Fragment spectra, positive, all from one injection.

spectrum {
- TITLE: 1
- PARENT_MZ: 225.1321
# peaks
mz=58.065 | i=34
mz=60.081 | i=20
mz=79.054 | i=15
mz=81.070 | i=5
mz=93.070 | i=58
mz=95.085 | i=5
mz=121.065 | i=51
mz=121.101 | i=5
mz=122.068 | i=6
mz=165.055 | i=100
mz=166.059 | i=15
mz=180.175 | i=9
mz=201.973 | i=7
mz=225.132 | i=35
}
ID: Composition C12H18NO3+; not identified further. The selected precursor is its M+1 isotope peak. Eluted at 304 s. Collision energy 30.

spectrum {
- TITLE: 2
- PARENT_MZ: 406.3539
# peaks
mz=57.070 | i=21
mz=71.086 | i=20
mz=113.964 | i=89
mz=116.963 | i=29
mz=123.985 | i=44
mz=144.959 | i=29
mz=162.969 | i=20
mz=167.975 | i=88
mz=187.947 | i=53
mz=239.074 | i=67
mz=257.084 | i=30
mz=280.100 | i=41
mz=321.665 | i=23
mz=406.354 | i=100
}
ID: Tentative composition C22H48NO5+. A better scan would help confirm this. Much of the strong signal is not assigned to this ion. The spectrum may be mixed. Eluted at 305 s. Collision energy 30.

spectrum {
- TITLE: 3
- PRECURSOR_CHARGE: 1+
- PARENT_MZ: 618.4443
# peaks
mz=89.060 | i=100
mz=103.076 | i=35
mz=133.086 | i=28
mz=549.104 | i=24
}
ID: Tentatively CCCCCCCOCCOCCOCCOCCOCCOCCOCCOCCOCCOCCOCCO or a related isomer (C29H60O12, [M+NH4]+). Eluted at 306 s. Collision energy 30.
Ranked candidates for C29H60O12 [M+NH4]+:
CCCCCCCOCCOCCOCCOCCOCCOCCOCCOCCOCCOCCOCCO 0.37
something else 0.63

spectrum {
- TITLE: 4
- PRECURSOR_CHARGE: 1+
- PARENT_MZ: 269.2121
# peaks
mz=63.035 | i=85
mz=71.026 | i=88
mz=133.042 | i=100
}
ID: Tentative composition C16H29O3+. A better scan would help confirm this. Much of the strong signal is not assigned to this ion. Eluted at 306 s. Collision energy 30.

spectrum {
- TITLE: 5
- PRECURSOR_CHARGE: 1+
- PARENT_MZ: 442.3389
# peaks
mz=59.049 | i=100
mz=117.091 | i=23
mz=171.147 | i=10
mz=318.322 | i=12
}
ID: Assigned ions: 117.091 C6H13O2+, 59.049 C3H7O+. Tentatively PPG (7), CC(O)COC(C)COC(C)COC(C)COC(C)COC(C)COC(C)CO (C21H44O8, [M+NH4]+). Eluted at 307 s. Collision energy 30.
Ranked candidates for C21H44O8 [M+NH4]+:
PPG (7), CC(O)COC(C)COC(C)COC(C)COC(C)COC(C)COC(C)CO 0.52
something else 0.48

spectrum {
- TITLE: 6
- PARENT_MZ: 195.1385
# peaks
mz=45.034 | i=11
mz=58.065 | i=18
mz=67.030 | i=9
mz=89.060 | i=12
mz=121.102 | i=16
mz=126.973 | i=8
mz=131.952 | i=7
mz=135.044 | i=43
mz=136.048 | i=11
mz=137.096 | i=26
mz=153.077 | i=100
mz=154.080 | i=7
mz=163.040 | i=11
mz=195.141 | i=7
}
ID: C12H19O2+; most likely C12H18O2 as [M+H]+. No structure assigned. Much of the strong signal is not assigned to this ion. The spectrum may be mixed. Eluted at 308 s. Collision energy 30.

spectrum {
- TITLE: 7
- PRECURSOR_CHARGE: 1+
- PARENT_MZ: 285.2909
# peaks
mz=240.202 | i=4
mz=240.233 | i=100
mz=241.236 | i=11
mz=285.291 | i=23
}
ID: Tentatively N-[3-(Dimethylamino)propyl]dodecanamide, CCCCCCCCCCCC(=O)NCCCN(C)C or a related isomer (C17H36N2O, [M+H]+). A better scan would help confirm this. Eluted at 308 s. Collision energy 30.
Ranked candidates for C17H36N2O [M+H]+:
N-[3-(Dimethylamino)propyl]dodecanamide, CCCCCCCCCCCC(=O)NCCCN(C)C 0.47
N-[2-(dimethylamino)ethyl]tridecanamide, CCCCCCCCCCCCC(=O)NCCN(C)C 0.10
N-[3-(ethylamino)propyl]dodecanamide, CCCCCCCCCCCC(=O)NCCCNCC 0.04
something else 0.39

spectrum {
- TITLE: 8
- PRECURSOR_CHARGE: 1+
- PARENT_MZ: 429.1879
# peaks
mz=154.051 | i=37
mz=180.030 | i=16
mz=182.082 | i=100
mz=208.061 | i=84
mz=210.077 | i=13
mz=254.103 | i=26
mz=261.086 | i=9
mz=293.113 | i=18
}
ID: Tentative composition C19H29N2O9+. Another ion of the same compound would help confirm this. Eluted at 308 s. Collision energy 30.

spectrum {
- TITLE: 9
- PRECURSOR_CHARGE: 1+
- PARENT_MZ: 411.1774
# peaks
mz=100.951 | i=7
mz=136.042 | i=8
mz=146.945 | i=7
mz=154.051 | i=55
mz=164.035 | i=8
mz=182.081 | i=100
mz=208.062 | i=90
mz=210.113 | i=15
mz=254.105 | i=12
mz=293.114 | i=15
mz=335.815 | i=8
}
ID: C19H27N2O8+; most likely C19H26N2O8 as [M+H]+. No structure assigned. Eluted at 309 s. Collision energy 30.

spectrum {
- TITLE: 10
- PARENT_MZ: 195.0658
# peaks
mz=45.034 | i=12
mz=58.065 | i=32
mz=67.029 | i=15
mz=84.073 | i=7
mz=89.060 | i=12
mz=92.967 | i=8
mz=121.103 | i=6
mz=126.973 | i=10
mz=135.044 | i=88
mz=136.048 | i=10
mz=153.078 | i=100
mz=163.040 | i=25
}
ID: C10H11O4+; most likely C10H10O4 as [M+H]+. No structure assigned. The spectrum may be mixed. Eluted at 309 s. Collision energy 30.

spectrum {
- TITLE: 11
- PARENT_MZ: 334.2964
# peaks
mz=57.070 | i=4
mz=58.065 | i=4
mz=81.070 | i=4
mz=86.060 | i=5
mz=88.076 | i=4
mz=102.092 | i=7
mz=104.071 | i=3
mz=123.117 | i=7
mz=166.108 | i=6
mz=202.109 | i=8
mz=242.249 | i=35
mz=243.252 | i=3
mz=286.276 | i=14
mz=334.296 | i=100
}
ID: C18H40NO4+; most likely C18H39NO4 as [M+H]+. No structure assigned. Eluted at 309 s. Collision energy 30.
Ranked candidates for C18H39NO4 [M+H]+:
CCCCCCCCCCCC[N+]([O-])(CCO)CCOCCO (in silico) 0.12
3-[2,3-dihydroxypropyl(dodecyl)amino]propane-1,2-diol, CCCCCCCCCCCCN(CC(O)CO)CC(O)CO 0.11
something else 0.77

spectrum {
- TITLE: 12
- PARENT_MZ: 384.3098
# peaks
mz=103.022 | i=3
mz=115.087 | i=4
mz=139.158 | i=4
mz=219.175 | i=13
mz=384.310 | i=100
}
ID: Composition C20H43NNaO4+; not identified further. Another ion of the same compound would help confirm this. Eluted at 310 s. Collision energy 30.

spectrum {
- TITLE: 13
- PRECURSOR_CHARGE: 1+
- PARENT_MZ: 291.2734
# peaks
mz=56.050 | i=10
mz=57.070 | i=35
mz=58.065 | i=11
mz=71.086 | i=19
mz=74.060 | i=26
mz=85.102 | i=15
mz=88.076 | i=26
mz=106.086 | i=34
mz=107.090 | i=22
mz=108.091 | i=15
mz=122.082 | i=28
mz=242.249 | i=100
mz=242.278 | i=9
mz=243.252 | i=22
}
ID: Composition C16H36NO3+; not identified further. The selected precursor is its M+1 isotope peak. Eluted at 311 s. Collision energy 30.

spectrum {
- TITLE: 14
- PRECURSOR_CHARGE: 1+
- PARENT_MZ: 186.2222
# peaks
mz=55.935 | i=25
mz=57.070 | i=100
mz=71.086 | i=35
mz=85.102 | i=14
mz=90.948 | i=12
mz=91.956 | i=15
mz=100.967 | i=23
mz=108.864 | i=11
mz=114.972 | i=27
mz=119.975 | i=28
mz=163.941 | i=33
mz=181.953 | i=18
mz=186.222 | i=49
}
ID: Composition C12H28N+; not identified further. The spectrum may be mixed. Eluted at 311 s. Collision energy 30.

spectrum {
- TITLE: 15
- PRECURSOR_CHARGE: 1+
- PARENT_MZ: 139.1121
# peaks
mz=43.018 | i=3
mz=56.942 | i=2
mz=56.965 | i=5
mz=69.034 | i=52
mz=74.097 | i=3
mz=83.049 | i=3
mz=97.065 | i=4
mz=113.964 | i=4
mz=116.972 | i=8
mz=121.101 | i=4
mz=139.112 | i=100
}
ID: Fragments: 121.101 C9H13+, 97.065 C6H9O+, 83.049 C5H7O+, 69.034 C4H5O+. [M+H]+ of C9H14O, probably Isophorone, CC1=CC(=O)CC(C)(C)C1. Likely class: Organooxygen compounds. Eluted at 312 s. Collision energy 30.
Ranked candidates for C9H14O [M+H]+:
Isophorone, CC1=CC(=O)CC(C)(C)C1 0.72
3,4,5-trimethylcyclohex-2-en-1-one, CC1=CC(=O)CC(C)C1C 0.06
4-ethyl-3,4-dimethylcyclopent-2-en-1-one, CCC1(C)CC(=O)C=C1C 0.06
3,6-dimethylcyclohept-2-en-1-one, CC1=CC(=O)CC(C)CC1 0.04
something else 0.12

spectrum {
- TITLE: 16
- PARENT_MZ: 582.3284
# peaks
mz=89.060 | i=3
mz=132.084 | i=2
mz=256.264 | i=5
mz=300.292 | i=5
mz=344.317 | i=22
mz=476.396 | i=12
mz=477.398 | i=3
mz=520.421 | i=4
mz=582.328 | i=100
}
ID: Tentative composition C29H45N5NaO6+. A better scan would help confirm this. Eluted at 312 s. Collision energy 30.

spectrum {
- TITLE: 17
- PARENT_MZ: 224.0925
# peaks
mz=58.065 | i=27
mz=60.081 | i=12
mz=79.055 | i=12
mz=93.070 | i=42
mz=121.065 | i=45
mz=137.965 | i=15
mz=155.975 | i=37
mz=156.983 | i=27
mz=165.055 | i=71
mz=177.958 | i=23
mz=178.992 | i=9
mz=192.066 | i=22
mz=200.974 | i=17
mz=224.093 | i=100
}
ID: Tentative composition C11H14NO4+. The spectrum may be mixed. Eluted at 312 s. Collision energy 30.

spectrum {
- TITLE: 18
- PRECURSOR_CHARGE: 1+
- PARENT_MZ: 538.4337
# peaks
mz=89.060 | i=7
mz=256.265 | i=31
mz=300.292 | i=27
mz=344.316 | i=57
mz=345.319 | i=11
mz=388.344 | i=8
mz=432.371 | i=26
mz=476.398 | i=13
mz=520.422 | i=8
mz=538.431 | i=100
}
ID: Tentative composition C28H60NO8+. Eluted at 312 s. Collision energy 30.

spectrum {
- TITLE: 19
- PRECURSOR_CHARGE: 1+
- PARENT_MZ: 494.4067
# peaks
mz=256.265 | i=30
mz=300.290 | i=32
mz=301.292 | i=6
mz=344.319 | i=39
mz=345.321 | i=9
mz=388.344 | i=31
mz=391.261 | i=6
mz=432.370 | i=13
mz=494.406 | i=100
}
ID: Fragments: 432.370 C24H50NO5+, 388.344 C22H46NO4+, 256.265 C16H34NO+. C26H56NO7+; most likely C26H55NO7 as [M+H]+. No structure assigned. Eluted at 313 s. Collision energy 30.

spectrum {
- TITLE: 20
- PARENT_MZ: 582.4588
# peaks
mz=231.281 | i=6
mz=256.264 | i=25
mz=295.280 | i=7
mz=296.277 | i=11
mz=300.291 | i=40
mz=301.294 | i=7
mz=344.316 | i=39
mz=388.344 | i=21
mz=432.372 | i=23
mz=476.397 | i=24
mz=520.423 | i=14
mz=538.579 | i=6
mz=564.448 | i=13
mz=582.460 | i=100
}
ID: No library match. Formula candidates: C30H64NO9+, score 0.92. The first would be C30H63NO9 as [M+H]+. Precursor loses H2O to 564.448. Eluted at 313 s. Collision energy 30.

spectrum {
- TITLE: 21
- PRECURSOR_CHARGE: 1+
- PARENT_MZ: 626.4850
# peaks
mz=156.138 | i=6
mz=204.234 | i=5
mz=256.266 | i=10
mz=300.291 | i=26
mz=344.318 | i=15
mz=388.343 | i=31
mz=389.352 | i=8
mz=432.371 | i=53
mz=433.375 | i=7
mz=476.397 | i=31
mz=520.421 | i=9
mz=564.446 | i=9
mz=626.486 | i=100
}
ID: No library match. Formula candidates: C32H68NO10+, score 0.64. Eluted at 313 s. Collision energy 30.

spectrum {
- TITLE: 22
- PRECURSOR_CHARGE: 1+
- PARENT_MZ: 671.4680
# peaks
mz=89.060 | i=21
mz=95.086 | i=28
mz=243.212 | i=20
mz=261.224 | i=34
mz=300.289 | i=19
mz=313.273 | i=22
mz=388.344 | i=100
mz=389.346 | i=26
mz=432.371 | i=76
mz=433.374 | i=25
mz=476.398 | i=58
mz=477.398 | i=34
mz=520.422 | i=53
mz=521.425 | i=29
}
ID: Tentative composition C37H68O8P+. A better scan would help confirm this. Eluted at 313 s. Collision energy 30.

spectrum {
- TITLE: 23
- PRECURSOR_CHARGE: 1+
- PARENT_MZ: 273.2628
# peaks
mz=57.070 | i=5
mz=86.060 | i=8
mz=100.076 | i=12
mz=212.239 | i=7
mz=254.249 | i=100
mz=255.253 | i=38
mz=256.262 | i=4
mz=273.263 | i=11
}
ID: Composition C16H34NO2+; not identified further. The selected precursor is its M+1 isotope peak. Eluted at 314 s. Collision energy 30.

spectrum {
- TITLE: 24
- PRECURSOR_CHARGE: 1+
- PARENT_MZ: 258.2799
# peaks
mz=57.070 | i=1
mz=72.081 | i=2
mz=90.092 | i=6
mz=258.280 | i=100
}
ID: Tentatively dodecyl-(2-hydroxyethyl)-dimethylazanium, CCCCCCCCCCCC[N+](C)(C)CCO or a related isomer (C16H36NO, [M]+). Likely class: Organonitrogen compounds. Eluted at 315 s. Collision energy 30.
Ranked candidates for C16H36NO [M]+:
dodecyl-(2-hydroxyethyl)-dimethylazanium, CCCCCCCCCCCC[N+](C)(C)CCO 0.67
something else 0.33

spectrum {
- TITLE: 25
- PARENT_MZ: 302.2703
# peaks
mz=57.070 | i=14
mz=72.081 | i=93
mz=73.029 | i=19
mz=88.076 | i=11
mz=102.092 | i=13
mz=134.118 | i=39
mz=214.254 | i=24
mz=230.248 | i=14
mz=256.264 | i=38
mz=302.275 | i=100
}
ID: Tentative composition C17H36NO3+. The spectrum may be mixed. Eluted at 315 s. Collision energy 30.

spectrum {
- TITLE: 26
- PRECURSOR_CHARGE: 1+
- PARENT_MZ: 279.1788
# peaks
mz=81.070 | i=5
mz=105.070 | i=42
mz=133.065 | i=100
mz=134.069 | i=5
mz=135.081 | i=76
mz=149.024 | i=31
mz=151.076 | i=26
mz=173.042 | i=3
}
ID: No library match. Formula candidates: C17H27OS+, score 0.14. Low-mass fragments fit 135.081 C9H11O+, 105.070 C8H9+, 81.070 C6H9+. The spectrum may be mixed. Eluted at 316 s. Collision energy 30.

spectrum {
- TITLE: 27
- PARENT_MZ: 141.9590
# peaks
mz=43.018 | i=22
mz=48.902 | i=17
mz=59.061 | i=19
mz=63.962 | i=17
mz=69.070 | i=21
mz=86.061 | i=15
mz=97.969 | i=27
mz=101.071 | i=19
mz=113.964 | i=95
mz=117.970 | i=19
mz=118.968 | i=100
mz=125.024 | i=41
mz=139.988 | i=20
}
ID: Reads as inorganic or metal-containing ion. Eluted at 316 s. Collision energy 30.

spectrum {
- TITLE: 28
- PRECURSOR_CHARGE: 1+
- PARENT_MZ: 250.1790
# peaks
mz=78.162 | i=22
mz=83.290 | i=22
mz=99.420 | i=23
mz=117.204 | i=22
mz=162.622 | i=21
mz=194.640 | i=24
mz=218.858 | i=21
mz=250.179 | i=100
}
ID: Composition C13H25NNaO2+; not identified further. Another ion of the same compound would help confirm this. Much of the strong signal is not assigned to this ion. Eluted at 317 s. Collision energy 30.

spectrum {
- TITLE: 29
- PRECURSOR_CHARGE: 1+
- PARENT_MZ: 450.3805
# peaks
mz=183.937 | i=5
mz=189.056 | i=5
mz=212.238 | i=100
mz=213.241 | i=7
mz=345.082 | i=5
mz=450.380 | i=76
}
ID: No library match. Formula candidates: C24H52NO6+, score 0.58. Eluted at 317 s. Collision energy 30.

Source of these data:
Instrument: Thermo Orbitrap Exploris 120
Method: positive ion mode
Treatment: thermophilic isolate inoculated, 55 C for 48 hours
Strain: isolate FR1
Material: sterilized milk culture
Group: thermophile
This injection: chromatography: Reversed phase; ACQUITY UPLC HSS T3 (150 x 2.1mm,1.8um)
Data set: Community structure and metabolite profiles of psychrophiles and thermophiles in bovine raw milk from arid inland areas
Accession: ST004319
